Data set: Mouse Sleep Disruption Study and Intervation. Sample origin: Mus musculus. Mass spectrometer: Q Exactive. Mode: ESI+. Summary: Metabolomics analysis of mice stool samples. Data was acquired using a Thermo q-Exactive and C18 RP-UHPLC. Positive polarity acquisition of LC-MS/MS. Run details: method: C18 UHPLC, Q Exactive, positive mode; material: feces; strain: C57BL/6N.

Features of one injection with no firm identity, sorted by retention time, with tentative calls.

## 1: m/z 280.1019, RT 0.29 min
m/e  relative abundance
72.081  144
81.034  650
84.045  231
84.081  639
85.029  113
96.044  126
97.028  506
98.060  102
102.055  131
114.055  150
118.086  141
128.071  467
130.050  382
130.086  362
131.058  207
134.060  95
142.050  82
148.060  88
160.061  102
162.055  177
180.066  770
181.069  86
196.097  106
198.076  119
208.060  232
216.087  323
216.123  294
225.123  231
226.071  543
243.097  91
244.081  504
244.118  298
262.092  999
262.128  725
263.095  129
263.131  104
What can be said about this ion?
Likely formula C10H17NO8 ([M+H]+, ion C10H18NO8+). A better scan would help confirm this. (p = 0.74).
Peaks:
  262.092 C10H16NO7+ (H2O lost)
  244.081 C10H14NO6+ (2 H2O lost)
  226.071 C10H12NO5+ (3 H2O lost)
  216.087 C9H14NO5+ (CH2O2 + H2O lost)
  208.060 C10H10NO4+ (H8O4 lost)
  198.076 C9H12NO4+ (CH6O4 lost)
  180.066 C9H10NO3+
  162.055 C9H8NO2+
  160.061 C6H10NO4+
  148.060 C5H10NO4+
  142.050 C6H8NO3+
  134.060 C8H8NO+
  130.086 C6H12NO2+
  130.050 C5H8NO3+
  128.071 C6H10NO2+
  118.086 C5H12NO2+
  114.055 C5H8NO2+
  102.055 C4H8NO2+
  98.060 C5H8NO+
  97.028 C5H5O2+
  96.044 C5H6NO+
  85.029 C4H5O2+
  84.081 C5H10N+
  84.045 C4H6NO+
  81.034 C5H5O+
  72.081 C4H10N+
Structure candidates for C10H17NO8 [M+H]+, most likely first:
  5% O=C(O)CCC(NCC1(O)OCC(O)C1O)C(=O)O (in silico)
  3% O=C(O)CCC(NCC(=O)C(O)C(O)CO)C(=O)O (in silico)
  3% NC(CCC(=O)O)C(=O)OCC1OC(O)C(O)C1O
  89% other

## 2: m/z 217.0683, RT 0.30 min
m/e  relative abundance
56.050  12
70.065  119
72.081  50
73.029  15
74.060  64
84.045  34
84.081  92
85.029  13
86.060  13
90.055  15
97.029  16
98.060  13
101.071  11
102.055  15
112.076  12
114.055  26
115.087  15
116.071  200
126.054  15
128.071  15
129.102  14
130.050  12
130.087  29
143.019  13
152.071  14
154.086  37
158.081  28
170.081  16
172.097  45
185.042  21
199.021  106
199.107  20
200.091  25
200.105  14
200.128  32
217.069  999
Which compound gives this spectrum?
Losses from the precursor: CH4O to 185.042. By mass alone: 114.055 C5H8NO2+, 101.071 C4H9N2O+, 86.060 C4H8NO+, 84.045 C4H6NO+, 74.060 C3H8NO+, 73.029 C3H5O2+, 70.065 C4H8N+, 56.050 C3H6N+. Possible markers: 84.045 (glutamate or glutamine fragment), 70.065 (proline immonium).

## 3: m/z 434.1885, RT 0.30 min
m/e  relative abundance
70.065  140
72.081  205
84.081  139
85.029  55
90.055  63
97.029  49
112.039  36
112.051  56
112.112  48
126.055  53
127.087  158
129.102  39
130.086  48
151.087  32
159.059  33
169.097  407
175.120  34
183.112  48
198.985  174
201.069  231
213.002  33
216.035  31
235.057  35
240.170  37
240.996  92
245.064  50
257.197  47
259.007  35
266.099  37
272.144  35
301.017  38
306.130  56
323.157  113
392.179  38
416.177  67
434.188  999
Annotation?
Likely formula C17H31N5O4S2 ([M+H]+, ion C17H32N5O4S2+). A better scan would help confirm this. (p = 0.77).
Peaks:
  434.188 C17H32N5O4S2+ (precursor)
  416.177 C17H30N5O3S2+ (H2O lost)
  392.179 C15H30N5O3S2+ (C2H2O lost)
  323.157 C12H27N4O2S2+
  306.130 C12H24N3O2S2+
  272.144 C12H22N3O2S+
  266.099 C9H20N3O2S2+
  257.197 C12H25N4O2+
  240.170 C12H22N3O2+
  183.112 C9H15N2O2+
  175.120 C6H15N4O2+
  169.097 C8H13N2O2+
  159.059 C6H11N2OS+
  151.087 C8H11N2O+
  130.086 C6H12NO2+
  129.102 C6H13N2O+
  127.087 C6H11N2O+
  126.055 C6H8NO2+
  112.112 C7H14N+
  112.051 C4H6N3O+
  112.039 C5H6NO2+
  97.029 C5H5O2+
  90.055 C3H8NO2+
  85.029 C4H5O2+
  84.081 C5H10N+
  72.081 C4H10N+
  70.065 C4H8N+

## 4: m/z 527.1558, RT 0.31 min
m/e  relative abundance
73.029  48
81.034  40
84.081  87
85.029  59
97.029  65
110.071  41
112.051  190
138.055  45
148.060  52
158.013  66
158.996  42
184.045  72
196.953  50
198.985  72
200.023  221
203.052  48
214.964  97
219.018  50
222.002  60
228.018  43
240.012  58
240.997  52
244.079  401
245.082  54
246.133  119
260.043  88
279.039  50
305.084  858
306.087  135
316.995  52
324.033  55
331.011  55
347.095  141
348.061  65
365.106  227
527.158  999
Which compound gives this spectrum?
Losses from the precursor: C6H12O6 to 347.095. By mass alone: 85.029 C4H5O2+, 84.081 C5H10N+, 73.029 C3H5O2+.

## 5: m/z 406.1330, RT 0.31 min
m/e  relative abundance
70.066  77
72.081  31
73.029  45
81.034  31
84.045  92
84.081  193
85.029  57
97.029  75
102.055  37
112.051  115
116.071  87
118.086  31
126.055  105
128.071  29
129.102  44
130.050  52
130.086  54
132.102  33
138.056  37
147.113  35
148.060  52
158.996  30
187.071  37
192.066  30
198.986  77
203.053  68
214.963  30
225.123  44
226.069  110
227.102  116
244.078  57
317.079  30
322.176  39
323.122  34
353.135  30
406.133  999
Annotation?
[M+Na]+ of C14H25NO11; probably Gal.beta.1-4GlcNAc, CC(=O)NC1C(O)OC(CO)C(OC2OC(CO)C(O)C(O)C2O)C1O or a near isomer. Class: Organooxygen compounds. (p = 0.72).
Peaks:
  406.133 C14H25NNaO11+ (precursor)
  244.078 C8H15NNaO6+
  226.069 C8H13NNaO5+
  203.053 C6H12NaO6+
  198.986 C5H4NaO7+
  192.066 C10H10NO3+
  148.060 C5H10NO4+
  138.056 C7H8NO2+
  132.102 C6H14NO2+
  130.086 C6H12NO2+
  130.050 C5H8NO3+
  128.071 C6H10NO2+
  126.055 C6H8NO2+
  118.086 C5H12NO2+
  116.071 C5H10NO2+
  102.055 C4H8NO2+
  97.029 C5H5O2+
  85.029 C4H5O2+
  84.081 C5H10N+
  84.045 C4H6NO+
  81.034 C5H5O+
  73.029 C3H5O2+
  72.081 C4H10N+
  70.066 C4H8N+

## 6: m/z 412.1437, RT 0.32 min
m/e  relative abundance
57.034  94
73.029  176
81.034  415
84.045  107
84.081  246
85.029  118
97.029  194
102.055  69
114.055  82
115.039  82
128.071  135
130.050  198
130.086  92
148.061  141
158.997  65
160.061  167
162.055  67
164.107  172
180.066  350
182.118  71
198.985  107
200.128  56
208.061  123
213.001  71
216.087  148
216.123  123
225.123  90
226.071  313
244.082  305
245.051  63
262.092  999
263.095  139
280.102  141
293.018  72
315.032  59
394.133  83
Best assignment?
Losses from the precursor: C5H8O4 to 280.102. By mass alone: 130.050 C5H8NO3+, 115.039 C5H7O3+, 114.055 C5H8NO2+, 102.055 C4H8NO2+, 85.029 C4H5O2+, 84.081 C5H10N+, 84.045 C4H6NO+, 73.029 C3H5O2+, 57.034 C3H5O+. Possible markers: 84.081 (lysine or pipecolate immonium). Candidate ion formulas, none certain: C19H26NO7S+ (100% of fragment height).

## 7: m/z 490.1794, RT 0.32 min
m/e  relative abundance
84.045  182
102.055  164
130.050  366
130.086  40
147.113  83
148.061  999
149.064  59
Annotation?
Probably not a sample metabolite as such: magnesium adduct ion, MgC17H30N4O11+. (p = 0.56)

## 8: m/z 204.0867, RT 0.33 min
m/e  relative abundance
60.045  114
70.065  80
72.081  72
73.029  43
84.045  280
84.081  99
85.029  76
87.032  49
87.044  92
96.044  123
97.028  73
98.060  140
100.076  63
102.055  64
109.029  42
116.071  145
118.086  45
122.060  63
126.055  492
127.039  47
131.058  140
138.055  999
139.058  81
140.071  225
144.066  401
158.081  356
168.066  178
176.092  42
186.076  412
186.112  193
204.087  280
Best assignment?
[M+H-H2O]+ of C8H15NO6; probably N-acetylglucosamine, CC(=O)NC1C(O)OC(CO)C(O)C1O or a near isomer. Class: Organooxygen compounds. A better scan would help confirm this. (p = 0.71).
Peaks:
  204.087 C8H14NO5+ (precursor)
  186.076 C8H12NO4+ (H2O lost)
  176.092 C7H14NO4+ (CO lost)
  168.066 C8H10NO3+ (2 H2O lost)
  158.081 C7H12NO3+ (CH2O2 lost)
  144.066 C6H10NO3+ (C2H4O2 lost)
  140.071 C7H10NO2+ (CH2O2 + H2O lost)
  138.055 C7H8NO2+ (CH6O3 lost)
  127.039 C6H7O3+ (C2H7NO2 lost)
  126.055 C6H8NO2+ (C2H6O3 lost)
  122.060 C7H8NO+ (CH6O4 lost)
  118.086 C5H12NO2+ (C3H2O3 lost)
  116.071 C5H10NO2+ (C3H4O3 lost)
  109.029 C6H5O2+ (C2H9NO3 lost)
  102.055 C4H8NO2+
  100.076 C5H10NO+
  98.060 C5H8NO+
  97.028 C5H5O2+
  96.044 C5H6NO+
  87.044 C4H7O2+
  85.029 C4H5O2+
  84.081 C5H10N+
  84.045 C4H6NO+
  73.029 C3H5O2+
  72.081 C4H10N+
  70.065 C4H8N+
  60.045 C2H6NO+
Structure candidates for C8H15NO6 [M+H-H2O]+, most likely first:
  40% N-acetylglucosamine, CC(=O)NC1C(O)OC(CO)C(O)C1O
  5% N-Acetyl-D-Mannosamine, CC(=O)NC(C=O)C(O)C(O)C(O)CO
  3% CC(=O)NC1C(O)C(O)OC(CO)C1O
  52% other

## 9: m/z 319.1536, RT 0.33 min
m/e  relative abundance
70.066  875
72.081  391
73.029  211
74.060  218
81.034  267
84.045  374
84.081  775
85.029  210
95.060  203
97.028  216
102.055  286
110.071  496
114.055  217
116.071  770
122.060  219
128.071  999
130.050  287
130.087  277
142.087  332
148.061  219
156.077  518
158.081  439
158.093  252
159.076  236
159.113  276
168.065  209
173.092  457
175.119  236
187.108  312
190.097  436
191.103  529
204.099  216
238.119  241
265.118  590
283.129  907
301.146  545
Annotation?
By mass alone: 173.092 C7H13N2O3+, 159.076 C6H11N2O3+, 142.087 C7H12NO2+, 130.087 C6H12NO2+, 130.050 C5H8NO3+, 116.071 C5H10NO2+, 114.055 C5H8NO2+, 102.055 C4H8NO2+, 95.060 C5H7N2+, 85.029 C4H5O2+, 84.081 C5H10N+, 84.045 C4H6NO+, 74.060 C3H8NO+, 73.029 C3H5O2+, 72.081 C4H10N+, 70.066 C4H8N+. Possible markers: 84.081 (lysine or pipecolate immonium), 84.045 (glutamate or glutamine fragment), 70.066 (proline immonium). Candidate ion formulas, none certain: C14H19N6O3+ (95% of fragment height).

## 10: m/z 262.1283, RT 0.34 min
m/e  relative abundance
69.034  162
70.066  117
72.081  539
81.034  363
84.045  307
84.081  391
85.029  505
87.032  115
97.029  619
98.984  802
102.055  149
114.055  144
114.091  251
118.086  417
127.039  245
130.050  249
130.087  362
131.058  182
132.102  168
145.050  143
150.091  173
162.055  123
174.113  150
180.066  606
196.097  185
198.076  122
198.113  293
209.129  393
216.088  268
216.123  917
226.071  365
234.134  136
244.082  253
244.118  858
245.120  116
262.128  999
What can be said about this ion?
Composition C11H20NO6+; not identified further. A better scan would help confirm this. (p = 0.97).
Peaks:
  262.128 C11H20NO6+ (precursor)
  244.118 C11H18NO5+ (H2O lost)
  234.134 C10H20NO5+ (CO lost)
  216.123 C10H18NO4+ (CH2O2 lost)
  198.113 C10H16NO3+ (CH2O2 + H2O lost)
  198.076 C9H12NO4+ (C2H8O2 lost)
  196.097 C10H14NO3+ (CH6O3 lost)
  180.066 C9H10NO3+ (C2H10O3 lost)
  174.113 C8H16NO3+ (C3H4O3 lost)
  162.055 C9H8NO2+
  150.091 C9H12NO+
  145.050 C6H9O4+
  132.102 C6H14NO2+
  130.087 C6H12NO2+
  130.050 C5H8NO3+
  127.039 C6H7O3+
  118.086 C5H12NO2+
  114.091 C6H12NO+
  114.055 C5H8NO2+
  102.055 C4H8NO2+
  97.029 C5H5O2+
  85.029 C4H5O2+
  84.081 C5H10N+
  84.045 C4H6NO+
  81.034 C5H5O+
  72.081 C4H10N+
  70.066 C4H8N+
  69.034 C4H5O+

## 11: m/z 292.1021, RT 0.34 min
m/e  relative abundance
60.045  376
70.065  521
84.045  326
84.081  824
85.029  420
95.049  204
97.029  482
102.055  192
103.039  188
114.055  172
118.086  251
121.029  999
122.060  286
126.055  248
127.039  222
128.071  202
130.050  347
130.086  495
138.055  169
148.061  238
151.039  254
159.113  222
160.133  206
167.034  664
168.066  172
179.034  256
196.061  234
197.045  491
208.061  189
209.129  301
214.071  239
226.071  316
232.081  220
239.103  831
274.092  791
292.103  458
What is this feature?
Tentative composition C11H18NO8+. Another ion of the same compound would help confirm this. (p = 0.88).
Peaks:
  292.103 C11H18NO8+ (precursor)
  274.092 C11H16NO7+ (H2O lost)
  232.081 C9H14NO6+ (C2H4O2 lost)
  226.071 C10H12NO5+ (CH6O3 lost)
  214.071 C9H12NO5+ (C2H6O3 lost)
  208.061 C10H10NO4+ (CH8O4 lost)
  197.045 C9H9O5+ (C2H9NO3 lost)
  196.061 C9H10NO4+ (C2H8O4 lost)
  179.034 C9H7O4+
  168.066 C8H10NO3+
  167.034 C8H7O4+
  160.133 C8H18NO2+
  151.039 C8H7O3+
  148.061 C5H10NO4+
  138.055 C7H8NO2+
  130.086 C6H12NO2+
  130.050 C5H8NO3+
  128.071 C6H10NO2+
  127.039 C6H7O3+
  126.055 C6H8NO2+
  122.060 C7H8NO+
  121.029 C7H5O2+
  118.086 C5H12NO2+
  114.055 C5H8NO2+
  103.039 C4H7O3+
  102.055 C4H8NO2+
  97.029 C5H5O2+
  95.049 C6H7O+
  85.029 C4H5O2+
  84.081 C5H10N+
  84.045 C4H6NO+
  70.065 C4H8N+
  60.045 C2H6NO+

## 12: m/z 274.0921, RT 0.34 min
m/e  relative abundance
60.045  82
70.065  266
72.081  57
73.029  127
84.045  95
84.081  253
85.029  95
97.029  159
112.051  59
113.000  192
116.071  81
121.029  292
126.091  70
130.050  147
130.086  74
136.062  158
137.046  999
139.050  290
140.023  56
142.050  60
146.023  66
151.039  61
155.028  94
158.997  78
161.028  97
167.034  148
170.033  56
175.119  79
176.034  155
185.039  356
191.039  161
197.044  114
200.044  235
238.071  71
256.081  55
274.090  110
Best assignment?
Tentative composition C11H16NO7+. A better scan would help confirm this.

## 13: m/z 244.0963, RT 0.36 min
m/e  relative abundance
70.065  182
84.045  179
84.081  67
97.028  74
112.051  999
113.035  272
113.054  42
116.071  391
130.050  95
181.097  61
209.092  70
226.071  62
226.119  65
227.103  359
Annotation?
By mass alone: 130.050 C5H8NO3+, 116.071 C5H10NO2+, 84.081 C5H10N+, 84.045 C4H6NO+, 70.065 C4H8N+. Possible markers: 84.045 (glutamate or glutamine fragment), 70.065 (proline immonium).

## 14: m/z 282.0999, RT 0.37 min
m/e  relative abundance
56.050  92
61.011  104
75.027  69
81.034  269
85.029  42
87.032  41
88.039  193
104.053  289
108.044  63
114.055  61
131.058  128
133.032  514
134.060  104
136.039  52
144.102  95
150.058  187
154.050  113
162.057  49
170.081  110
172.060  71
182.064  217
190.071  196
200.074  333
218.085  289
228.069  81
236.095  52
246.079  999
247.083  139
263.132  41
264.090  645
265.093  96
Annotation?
Likely formula C10H19NO6S ([M+H]+, ion C10H20NO6S+). (p = 0.86).
Peaks:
  264.090 C10H18NO5S+ (H2O lost)
  246.079 C10H16NO4S+ (2 H2O lost)
  236.095 C9H18NO4S+ (CH2O2 lost)
  228.069 C10H14NO3S+ (3 H2O lost)
  218.085 C9H16NO3S+ (CH2O2 + H2O lost)
  200.074 C9H14NO2S+ (CH6O4 lost)
  190.071 C7H12NO5+ (C3H8OS lost)
  182.064 C9H12NOS+
  172.060 C7H10NO4+
  170.081 C8H12NO3+
  162.057 C6H12NO2S+
  154.050 C7H8NO3+
  150.058 C5H12NO2S+
  144.102 C7H14NO2+
  136.039 C7H6NO2+
  134.060 C8H8NO+
  133.032 C5H9O2S+
  114.055 C5H8NO2+
  108.044 C6H6NO+
  104.053 C4H10NS+
  88.039 C3H6NO2+
  85.029 C4H5O2+
  81.034 C5H5O+
  75.027 C3H7S+
  61.011 C2H5S+
  56.050 C3H6N+
Structure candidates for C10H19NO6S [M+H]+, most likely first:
  12% CSCCC(NCC(=O)C(O)C(O)CO)C(=O)O
  88% other

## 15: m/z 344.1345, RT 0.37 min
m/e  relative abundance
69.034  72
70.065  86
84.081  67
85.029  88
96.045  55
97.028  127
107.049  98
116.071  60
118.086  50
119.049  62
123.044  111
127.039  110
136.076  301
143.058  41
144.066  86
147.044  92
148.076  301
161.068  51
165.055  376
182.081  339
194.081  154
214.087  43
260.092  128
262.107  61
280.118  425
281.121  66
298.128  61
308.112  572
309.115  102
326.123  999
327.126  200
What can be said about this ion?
[M+H]+ of C15H21NO8; probably N-Fructosyl tyrosine, O=C(O)C(Cc1ccc(O)cc1)NCC1(O)OC(CO)C(O)C1O or a near isomer. Class: Carboxylic acids and derivatives. (p = 0.88).
Peaks:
  326.123 C15H20NO7+ (H2O lost)
  308.112 C15H18NO6+ (2 H2O lost)
  298.128 C14H20NO6+ (CH2O2 lost)
  280.118 C14H18NO5+ (CH2O2 + H2O lost)
  262.107 C14H16NO4+ (CH6O4 lost)
  260.092 C14H14NO4+ (CH8O4 lost)
  214.087 C13H12NO2+
  194.081 C10H12NO3+
  182.081 C9H12NO3+
  165.055 C9H9O3+
  148.076 C9H10NO+
  147.044 C9H7O2+
  144.066 C6H10NO3+
  136.076 C8H10NO+
  127.039 C6H7O3+
  123.044 C7H7O2+
  119.049 C8H7O+
  118.086 C5H12NO2+
  116.071 C5H10NO2+
  107.049 C7H7O+
  97.028 C5H5O2+
  96.045 C5H6NO+
  85.029 C4H5O2+
  84.081 C5H10N+
  70.065 C4H8N+
  69.034 C4H5O+
Structure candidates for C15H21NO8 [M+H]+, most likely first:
  27% N-Fructosyl tyrosine, O=C(O)C(Cc1ccc(O)cc1)NCC1(O)OC(CO)C(O)C1O
  15% N-(1-deoxy-fructopyranos-1-yl)-tyrosine betaine, O=C(O)C(Cc1ccc(O)cc1)NCC1(O)OCC(O)C(O)C1O
  3% O=C(O)C(Cc1ccc(O)cc1)NCC(=O)C(O)C(O)C(O)CO
  55% other

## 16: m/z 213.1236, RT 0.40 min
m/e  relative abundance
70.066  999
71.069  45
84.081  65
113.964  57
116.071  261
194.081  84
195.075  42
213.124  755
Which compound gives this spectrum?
[M+H]+ of C10H16N2O3; probably Pro-Pro, O=C(O)C1CCCN1C(=O)C1CCCN1 or a near isomer. Class: Carboxylic acids and derivatives. (p = 0.71).
Peaks:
  213.124 C10H17N2O3+ (precursor)
  116.071 C5H10NO2+ (C5H7NO lost)
  84.081 C5H10N+
  70.066 C4H8N+
Structure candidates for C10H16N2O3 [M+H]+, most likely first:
  71% Pro-Pro, O=C(O)C1CCCN1C(=O)C1CCCN1
  29% other
